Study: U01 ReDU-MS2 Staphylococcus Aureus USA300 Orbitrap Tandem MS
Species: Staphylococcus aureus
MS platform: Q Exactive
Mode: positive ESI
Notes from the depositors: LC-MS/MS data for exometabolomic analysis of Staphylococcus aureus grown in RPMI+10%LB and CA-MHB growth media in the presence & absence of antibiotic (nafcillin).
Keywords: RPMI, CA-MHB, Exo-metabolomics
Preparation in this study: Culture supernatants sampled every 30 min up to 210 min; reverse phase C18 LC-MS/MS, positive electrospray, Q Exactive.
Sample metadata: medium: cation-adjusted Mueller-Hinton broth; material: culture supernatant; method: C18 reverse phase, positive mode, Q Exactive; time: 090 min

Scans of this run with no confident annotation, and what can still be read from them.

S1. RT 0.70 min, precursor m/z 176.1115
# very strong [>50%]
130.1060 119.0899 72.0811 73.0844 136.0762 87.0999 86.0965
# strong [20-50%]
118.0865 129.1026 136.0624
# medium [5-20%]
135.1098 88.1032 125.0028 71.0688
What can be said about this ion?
Ion formula C7H15N2O3+; adduct and structure open. What was isolated is the M+1 isotope of that ion.

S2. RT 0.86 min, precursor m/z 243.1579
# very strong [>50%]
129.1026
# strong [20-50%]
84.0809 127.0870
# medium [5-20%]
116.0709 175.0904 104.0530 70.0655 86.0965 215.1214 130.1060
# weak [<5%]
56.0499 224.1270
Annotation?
Low-mass fragments fit 86.0965 C5H12N+, 84.0809 C5H10N+, 70.0655 C4H8N+. Commonly read as 84.0809 (lysine or pipecolate immonium), though other structures fit.

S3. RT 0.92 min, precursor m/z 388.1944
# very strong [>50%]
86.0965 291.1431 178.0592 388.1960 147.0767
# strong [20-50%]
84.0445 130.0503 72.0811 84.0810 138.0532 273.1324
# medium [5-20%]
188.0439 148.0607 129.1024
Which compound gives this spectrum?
Low-mass fragments fit 148.0607 C5H10NO4+, 147.0767 C5H11N2O3+, 130.0503 C5H8NO3+, 129.1024 C6H13N2O+, 86.0965 C5H12N+, 84.0810 C5H10N+, 84.0445 C4H6NO+, 72.0811 C4H10N+. Commonly read as 86.0965 (leucine or isoleucine immonium), 84.0810 (lysine or pipecolate immonium), 84.0445 (glutamate or glutamine fragment), though other structures fit.

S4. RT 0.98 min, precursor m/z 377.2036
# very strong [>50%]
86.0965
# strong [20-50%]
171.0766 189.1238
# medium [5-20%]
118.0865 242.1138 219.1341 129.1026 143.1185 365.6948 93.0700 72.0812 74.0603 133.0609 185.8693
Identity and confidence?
Likely formula C15H28N4O7 ([M+H]+, ion C15H29N4O7+). A better scan would help confirm this. Confidence 0.89.
Peaks:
  72.0812: C4H10N+
  74.0603: C3H8NO+
  86.0965: C5H12N+
  93.0700: C7H9+
  118.0865: C5H12NO2+
  129.1026: C6H13N2O+
  133.0609: C4H9N2O3+
  143.1185: C7H15N2O+
  171.0766: C7H11N2O3+
  189.1238: C8H17N2O3+
  219.1341: C9H19N2O4+
  242.1138: C10H16N3O4+
Ranked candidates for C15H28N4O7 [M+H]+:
  CC(NC(=O)C(NC(=O)C(N)CO)C(C)O)C(=O)NC(C(=O)O)C(C)C (in silico), p=16%
  something else, p=84%

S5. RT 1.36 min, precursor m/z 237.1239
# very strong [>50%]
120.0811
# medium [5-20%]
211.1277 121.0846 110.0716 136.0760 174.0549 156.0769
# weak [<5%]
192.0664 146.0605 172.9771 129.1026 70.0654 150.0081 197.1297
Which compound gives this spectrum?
Likely formula C12H16N2O3 ([M+H]+, ion C12H17N2O3+). Likely class: Carboxylic acids and derivatives. Confidence 0.83.
Peaks:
  120.0811: C8H10N+
  136.0760: C8H10NO+
  146.0605: C9H8NO+ (loss of C3H9NO2)
  174.0549: C10H8NO2+ (loss of C2H9NO)
  192.0664: C10H10NO3+ (loss of C2H7N)

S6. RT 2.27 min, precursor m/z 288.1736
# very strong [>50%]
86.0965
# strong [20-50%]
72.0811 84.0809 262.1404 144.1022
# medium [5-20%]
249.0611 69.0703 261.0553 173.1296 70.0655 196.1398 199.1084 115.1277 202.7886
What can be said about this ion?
Low-mass fragments fit 144.1022 C7H14NO2+, 86.0965 C5H12N+, 84.0809 C5H10N+, 72.0811 C4H10N+, 70.0655 C4H8N+, 69.0703 C5H9+. Commonly read as 86.0965 (leucine or isoleucine immonium), 84.0809 (lysine or pipecolate immonium), though other structures fit.

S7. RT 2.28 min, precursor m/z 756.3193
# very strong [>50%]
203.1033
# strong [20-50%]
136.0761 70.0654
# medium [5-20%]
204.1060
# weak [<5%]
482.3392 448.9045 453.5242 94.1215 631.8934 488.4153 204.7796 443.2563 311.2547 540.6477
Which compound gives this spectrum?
Low-mass fragments fit 136.0761 C8H10NO+, 70.0654 C4H8N+. Commonly read as 136.0761 (tyrosine immonium), 70.0654 (proline immonium), though other structures fit.

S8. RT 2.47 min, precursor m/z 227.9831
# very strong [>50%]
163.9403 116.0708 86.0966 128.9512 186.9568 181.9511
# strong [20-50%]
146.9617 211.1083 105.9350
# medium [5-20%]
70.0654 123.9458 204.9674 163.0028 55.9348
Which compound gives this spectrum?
Likely inorganic or metal-containing ion. Confidence 0.80.

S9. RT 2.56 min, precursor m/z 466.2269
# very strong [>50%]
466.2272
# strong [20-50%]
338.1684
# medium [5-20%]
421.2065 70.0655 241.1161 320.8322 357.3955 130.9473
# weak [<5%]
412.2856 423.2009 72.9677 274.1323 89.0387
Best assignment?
Best ion formula, uncertain: C19H33N5NaO7+. Confidence 0.61.
Peaks:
  70.0655: C4H8N+
  89.0387: C7H5+
  241.1161: C9H18N2NaO4+
  421.2065: C18H30N4NaO6+ (loss of CH3NO)
  466.2272: C19H33N5NaO7+ precursor

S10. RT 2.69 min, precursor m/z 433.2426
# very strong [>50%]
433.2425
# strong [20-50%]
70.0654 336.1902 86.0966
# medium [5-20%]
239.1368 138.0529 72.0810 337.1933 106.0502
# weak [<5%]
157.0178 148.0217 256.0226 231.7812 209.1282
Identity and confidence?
Likely formula C20H34N4O5 ([M+Na]+, ion C20H34N4NaO5+). Likely class: Polypeptides. Confidence 0.90.
Peaks:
  70.0654: C4H8N+
  72.0810: C4H10N+
  86.0966: C5H12N+
  106.0502: C3H8NO3+
  138.0529: C5H9NNaO2+
  148.0217: C2H7NNaO5+
  209.1282: C11H17N2O2+
  239.1368: C10H20N2NaO3+
  336.1902: C15H27N3NaO4+ (loss of C5H7NO)
  433.2425: C20H34N4NaO5+ precursor
Ranked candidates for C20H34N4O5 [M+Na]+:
  CC(C)C(N)C(=O)NC(C(=O)N1CCCC1C(=O)N1CCCC1C(=O)O)C(C)C, p=34%
  something else, p=66%

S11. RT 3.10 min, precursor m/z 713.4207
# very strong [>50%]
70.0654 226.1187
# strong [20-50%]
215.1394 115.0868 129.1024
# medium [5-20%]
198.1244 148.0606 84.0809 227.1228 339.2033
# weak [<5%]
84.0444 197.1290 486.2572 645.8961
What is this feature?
Likely formula C32H56N8O10 ([M+H]+, ion C32H57N8O10+). Likely class: Carboxylic acids and derivatives. Confidence 0.83.
Peaks:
  70.0654: C4H8N+
  84.0444: C4H6NO+
  84.0809: C5H10N+
  115.0868: C5H11N2O+
  129.1024: C6H13N2O+
  148.0606: C5H10NO4+
  197.1290: C10H17N2O2+
  198.1244: C9H16N3O2+
  215.1394: C10H19N2O3+
  226.1187: C10H16N3O3+
  339.2033: C16H27N4O4+

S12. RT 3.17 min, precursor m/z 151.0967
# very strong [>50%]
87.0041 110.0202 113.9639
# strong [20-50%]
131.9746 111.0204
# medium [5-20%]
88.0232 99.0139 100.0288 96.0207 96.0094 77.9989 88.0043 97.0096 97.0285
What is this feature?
Best ion formula, uncertain: C6H15O4+. Much of the strong signal is not assigned to this ion.

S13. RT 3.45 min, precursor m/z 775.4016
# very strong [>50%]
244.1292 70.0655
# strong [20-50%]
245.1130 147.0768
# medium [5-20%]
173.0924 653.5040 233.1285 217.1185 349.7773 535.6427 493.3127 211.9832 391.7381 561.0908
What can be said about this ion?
Low-mass fragments fit 173.0924 C7H13N2O3+, 147.0768 C5H11N2O3+, 70.0655 C4H8N+. Commonly read as 70.0655 (proline immonium), though other structures fit.

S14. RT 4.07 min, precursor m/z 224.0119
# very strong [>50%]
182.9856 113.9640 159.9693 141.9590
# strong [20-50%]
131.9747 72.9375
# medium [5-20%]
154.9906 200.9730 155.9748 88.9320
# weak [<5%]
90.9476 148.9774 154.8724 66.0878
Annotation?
Likely inorganic or metal-containing ion. Confidence 0.80.

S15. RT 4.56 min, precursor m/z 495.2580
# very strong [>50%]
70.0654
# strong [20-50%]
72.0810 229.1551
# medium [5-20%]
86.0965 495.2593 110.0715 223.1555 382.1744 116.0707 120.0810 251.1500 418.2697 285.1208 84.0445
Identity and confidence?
Likely formula C25H36N4O5 ([M+Na]+, ion C25H36N4NaO5+). Likely class: Polypeptides. This ion alone may not settle the call. Confidence 0.88.
Peaks:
  70.0654: C4H8N+
  72.0810: C4H10N+
  84.0445: C4H6NO+
  86.0965: C5H12N+
  110.0715: C5H8N3+
  116.0707: C5H10NO2+
  120.0810: C8H10N+
  223.1555: C11H19N4O+
  229.1551: C11H21N2O3+
  251.1500: C12H19N4O2+
  382.1744: C19H25N3NaO4+
  418.2697: C23H36N3O4+ (loss of C2NNaO)
  495.2593: C25H36N4NaO5+ precursor

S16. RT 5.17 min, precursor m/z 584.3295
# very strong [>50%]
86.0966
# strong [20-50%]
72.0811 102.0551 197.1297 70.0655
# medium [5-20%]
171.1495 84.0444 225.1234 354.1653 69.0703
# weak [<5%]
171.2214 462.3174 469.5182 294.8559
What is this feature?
Likely formula C27H45N5O9 ([M+H]+, ion C27H46N5O9+). Confidence 0.83.
Peaks:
  69.0703: C5H9+
  70.0655: C4H8N+
  72.0811: C4H10N+
  84.0444: C4H6NO+
  86.0966: C5H12N+
  102.0551: C4H8NO2+
  171.1495: C9H19N2O+
  197.1297: C10H17N2O2+
  225.1234: C11H17N2O3+
Ranked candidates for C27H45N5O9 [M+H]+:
  CCC(C)C(NC(=O)C1CCC(=O)N1)C(=O)NC(CCC(=O)O)C(=O)NC(C(=O)NC(C(=O)O)C(C)C)C(C)CC (in silico), p=15%
  something else, p=85%

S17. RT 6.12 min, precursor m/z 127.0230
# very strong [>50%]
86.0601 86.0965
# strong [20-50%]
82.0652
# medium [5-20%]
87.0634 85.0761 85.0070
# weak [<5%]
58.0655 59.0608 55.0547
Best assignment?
Unassigned.

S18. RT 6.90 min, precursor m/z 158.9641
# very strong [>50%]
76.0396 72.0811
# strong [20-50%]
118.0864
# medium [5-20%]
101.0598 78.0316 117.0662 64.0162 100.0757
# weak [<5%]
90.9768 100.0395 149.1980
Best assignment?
Unassigned.

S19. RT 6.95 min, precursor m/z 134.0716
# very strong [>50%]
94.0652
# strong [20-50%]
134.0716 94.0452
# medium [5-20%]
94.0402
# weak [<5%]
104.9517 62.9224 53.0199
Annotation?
Best ion formula, uncertain: C7H8N3+. Confidence 0.73.
Peaks:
  94.0402: C4H4N3+ (loss of C3H4)
  94.0652: C6H8N+ (loss of CN2)
  134.0716: C7H8N3+ precursor

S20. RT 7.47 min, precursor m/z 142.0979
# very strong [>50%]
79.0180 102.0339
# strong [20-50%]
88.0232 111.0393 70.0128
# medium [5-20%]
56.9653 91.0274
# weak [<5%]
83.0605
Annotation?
Best ion formula, uncertain: C6H12N3O+. The call may need more than this one scan. Much of the strong signal is not assigned to this ion.

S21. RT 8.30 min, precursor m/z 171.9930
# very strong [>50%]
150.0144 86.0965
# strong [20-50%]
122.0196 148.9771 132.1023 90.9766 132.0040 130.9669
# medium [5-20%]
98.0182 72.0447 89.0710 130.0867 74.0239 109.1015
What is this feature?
Low-mass fragments fit 74.0239 C2H4NO2+.

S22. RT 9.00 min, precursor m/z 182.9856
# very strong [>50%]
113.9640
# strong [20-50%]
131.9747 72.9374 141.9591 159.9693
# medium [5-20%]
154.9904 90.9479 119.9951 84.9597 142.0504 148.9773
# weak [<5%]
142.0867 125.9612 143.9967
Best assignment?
Likely inorganic or metal-containing ion. Confidence 0.80.
